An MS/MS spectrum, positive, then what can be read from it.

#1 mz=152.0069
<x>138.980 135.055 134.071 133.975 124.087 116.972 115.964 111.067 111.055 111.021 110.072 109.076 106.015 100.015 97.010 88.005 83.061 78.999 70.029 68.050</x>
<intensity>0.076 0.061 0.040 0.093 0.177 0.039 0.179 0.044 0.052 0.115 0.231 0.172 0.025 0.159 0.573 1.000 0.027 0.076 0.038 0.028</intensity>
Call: Best ion formula, uncertain: C3H3N3NaO3+. This ion alone may not settle the call. Some main peaks are unassigned, so the spectrum may be mixed. It comes off at 7.1 min.

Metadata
Species: Homo sapiens
MS platform: Q Exactive
Sample: extract: methanol-water (1:1); clinical group: rheumatoid arthritis; treatment: anti-inflammatory diet; time: visit T1; method: C18 reverse phase, ESI positive, Q Exactive; material: blood plasma
Data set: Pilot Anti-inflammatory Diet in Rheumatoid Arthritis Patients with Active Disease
